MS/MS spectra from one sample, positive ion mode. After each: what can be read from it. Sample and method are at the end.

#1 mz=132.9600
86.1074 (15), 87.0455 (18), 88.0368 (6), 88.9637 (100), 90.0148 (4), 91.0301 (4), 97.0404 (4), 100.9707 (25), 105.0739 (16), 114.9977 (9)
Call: Likely inorganic or metal-containing ion. This scan alone may not settle the call. Eluted at 7.9 min.

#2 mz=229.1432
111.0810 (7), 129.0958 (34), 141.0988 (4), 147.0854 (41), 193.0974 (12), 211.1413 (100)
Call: Ion formula probably C12H21O4+. This scan alone may not settle the call. Some main peaks are unassigned, so the spectrum may be mixed. Eluted at 7.9 min.

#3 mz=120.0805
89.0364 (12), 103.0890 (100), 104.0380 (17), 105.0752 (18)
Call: Ion formula probably C8H10N+. This scan alone may not settle the call. Some main peaks are unassigned, so the spectrum may be mixed. Eluted at 7.9 min.

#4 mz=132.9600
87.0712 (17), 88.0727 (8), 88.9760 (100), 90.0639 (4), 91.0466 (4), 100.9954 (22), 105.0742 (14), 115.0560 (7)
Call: Likely inorganic or metal-containing ion. This scan alone may not settle the call. Eluted at 7.9 min.

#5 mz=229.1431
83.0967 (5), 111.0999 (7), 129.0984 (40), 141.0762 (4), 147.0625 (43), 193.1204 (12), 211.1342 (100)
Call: Ion formula probably C12H21O4+. This scan alone may not settle the call. Eluted at 7.9 min.
Assigned peaks: 211.1342 C12H19O3+ (H2O lost) | 193.1204 C12H17O2+ (2 H2O lost)

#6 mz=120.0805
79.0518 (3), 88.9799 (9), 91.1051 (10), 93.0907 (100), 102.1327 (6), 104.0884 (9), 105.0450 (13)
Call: Ion formula probably C8H10N+. This scan alone may not settle the call. Some main peaks are unassigned, so the spectrum may be mixed. Eluted at 7.9 min.

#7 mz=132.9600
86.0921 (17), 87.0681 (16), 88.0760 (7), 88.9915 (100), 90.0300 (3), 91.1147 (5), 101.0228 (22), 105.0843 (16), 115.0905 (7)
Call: Likely inorganic or metal-containing ion. This scan alone may not settle the call. Eluted at 7.9 min.

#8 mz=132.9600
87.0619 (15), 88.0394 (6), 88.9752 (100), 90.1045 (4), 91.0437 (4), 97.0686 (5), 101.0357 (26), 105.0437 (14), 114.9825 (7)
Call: Likely inorganic or metal-containing ion. This scan alone may not settle the call. Eluted at 7.9 min.

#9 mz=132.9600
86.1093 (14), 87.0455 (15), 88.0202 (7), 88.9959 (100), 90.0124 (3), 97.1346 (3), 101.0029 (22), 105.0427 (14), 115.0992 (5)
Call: Likely inorganic or metal-containing ion. This scan alone may not settle the call. Eluted at 8.0 min.

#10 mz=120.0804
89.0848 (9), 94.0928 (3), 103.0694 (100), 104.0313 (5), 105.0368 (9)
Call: Ion formula probably C8H10N+. This scan alone may not settle the call. Some main peaks are unassigned, so the spectrum may be mixed. Eluted at 8.0 min.

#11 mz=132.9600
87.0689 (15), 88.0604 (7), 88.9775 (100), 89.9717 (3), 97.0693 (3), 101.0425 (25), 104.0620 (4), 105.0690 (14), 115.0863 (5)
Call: Likely inorganic or metal-containing ion. This scan alone may not settle the call. Eluted at 8.0 min.

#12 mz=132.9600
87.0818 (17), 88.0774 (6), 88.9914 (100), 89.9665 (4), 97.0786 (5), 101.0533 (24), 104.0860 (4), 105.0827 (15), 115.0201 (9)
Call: Likely inorganic or metal-containing ion. This scan alone may not settle the call. Eluted at 8.0 min.

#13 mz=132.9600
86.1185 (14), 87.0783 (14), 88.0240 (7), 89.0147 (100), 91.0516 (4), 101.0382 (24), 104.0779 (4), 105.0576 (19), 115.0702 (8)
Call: Likely inorganic or metal-containing ion. This scan alone may not settle the call. Eluted at 8.0 min.

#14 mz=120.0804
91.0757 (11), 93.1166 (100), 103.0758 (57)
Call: Ion formula probably C8H10N+. This scan alone may not settle the call. Some main peaks are unassigned, so the spectrum may be mixed. Eluted at 8.1 min.

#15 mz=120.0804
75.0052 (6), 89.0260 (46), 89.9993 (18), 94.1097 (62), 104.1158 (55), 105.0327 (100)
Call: Ion formula probably C8H10N+. This scan alone may not settle the call. Some main peaks are unassigned, so the spectrum may be mixed. Eluted at 8.2 min.

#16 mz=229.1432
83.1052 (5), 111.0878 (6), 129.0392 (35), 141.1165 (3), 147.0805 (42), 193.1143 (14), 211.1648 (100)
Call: Ion formula probably C12H21O4+. This scan alone may not settle the call. Some main peaks are unassigned, so the spectrum may be mixed. Eluted at 8.2 min.

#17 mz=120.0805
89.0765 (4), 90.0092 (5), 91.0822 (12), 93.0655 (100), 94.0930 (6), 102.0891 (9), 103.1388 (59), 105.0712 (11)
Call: Ion formula probably C8H10N+. This scan alone may not settle the call. Some main peaks are unassigned, so the spectrum may be mixed. Eluted at 8.2 min.

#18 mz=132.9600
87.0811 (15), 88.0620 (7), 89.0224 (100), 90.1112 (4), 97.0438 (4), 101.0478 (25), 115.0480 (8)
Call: Likely inorganic or metal-containing ion. This scan alone may not settle the call. Eluted at 8.2 min.

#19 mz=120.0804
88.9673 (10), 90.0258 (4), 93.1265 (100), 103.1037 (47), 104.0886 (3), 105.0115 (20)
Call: Ion formula probably C8H10N+. This scan alone may not settle the call. Some main peaks are unassigned, so the spectrum may be mixed. Eluted at 8.2 min.

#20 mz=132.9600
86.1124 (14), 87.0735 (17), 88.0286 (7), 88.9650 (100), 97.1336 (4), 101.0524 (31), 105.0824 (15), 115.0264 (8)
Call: Likely inorganic or metal-containing ion. This scan alone may not settle the call. Eluted at 8.2 min.

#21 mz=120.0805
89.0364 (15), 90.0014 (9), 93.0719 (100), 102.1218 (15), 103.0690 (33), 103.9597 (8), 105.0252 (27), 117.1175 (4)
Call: Ion formula probably C8H10N+. This scan alone may not settle the call. Some main peaks are unassigned, so the spectrum may be mixed. Eluted at 8.2 min.

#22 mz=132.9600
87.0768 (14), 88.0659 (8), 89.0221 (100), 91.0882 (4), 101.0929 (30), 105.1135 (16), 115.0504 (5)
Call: Likely inorganic or metal-containing ion. This scan alone may not settle the call. Eluted at 8.2 min.

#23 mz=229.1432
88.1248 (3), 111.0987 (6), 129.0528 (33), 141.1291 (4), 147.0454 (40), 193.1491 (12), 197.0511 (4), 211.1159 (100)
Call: Ion formula probably C12H21O4+. This scan alone may not settle the call. Some main peaks are unassigned, so the spectrum may be mixed. Eluted at 8.2 min.

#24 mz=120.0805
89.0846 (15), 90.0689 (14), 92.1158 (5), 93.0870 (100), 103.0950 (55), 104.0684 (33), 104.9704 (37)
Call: Ion formula probably C8H10N+. This scan alone may not settle the call. Some main peaks are unassigned, so the spectrum may be mixed. Eluted at 8.2 min.

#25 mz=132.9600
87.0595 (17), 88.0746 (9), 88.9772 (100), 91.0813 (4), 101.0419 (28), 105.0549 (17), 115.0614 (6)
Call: Likely inorganic or metal-containing ion. This scan alone may not settle the call. Eluted at 8.2 min.

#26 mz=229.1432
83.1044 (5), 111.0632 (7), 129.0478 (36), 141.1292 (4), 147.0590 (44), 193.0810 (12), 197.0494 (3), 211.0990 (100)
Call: The ion is C12H21O4+. This scan alone may not settle the call. Some main peaks are unassigned, so the spectrum may be mixed. Eluted at 8.2 min.

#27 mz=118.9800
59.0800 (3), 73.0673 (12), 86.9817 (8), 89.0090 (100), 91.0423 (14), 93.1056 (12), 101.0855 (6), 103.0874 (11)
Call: Likely inorganic or metal-containing ion. This scan alone may not settle the call. Eluted at 8.2 min.

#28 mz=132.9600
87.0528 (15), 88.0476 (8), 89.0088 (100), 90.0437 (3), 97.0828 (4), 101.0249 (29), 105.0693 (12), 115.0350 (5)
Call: Likely inorganic or metal-containing ion. This scan alone may not settle the call. Eluted at 8.3 min.

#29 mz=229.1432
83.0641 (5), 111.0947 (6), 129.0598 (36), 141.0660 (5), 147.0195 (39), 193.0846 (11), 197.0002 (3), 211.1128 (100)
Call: Ion formula probably C12H21O4+. This scan alone may not settle the call. Some main peaks are unassigned, so the spectrum may be mixed. Eluted at 8.3 min.

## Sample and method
Sample origin: Homo sapiens
Instrument: LTQ Orbitrap Velos (Thermo Scientific)
Study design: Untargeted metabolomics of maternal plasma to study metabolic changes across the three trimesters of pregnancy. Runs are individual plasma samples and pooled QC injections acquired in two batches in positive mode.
Material: maternal plasma
Title: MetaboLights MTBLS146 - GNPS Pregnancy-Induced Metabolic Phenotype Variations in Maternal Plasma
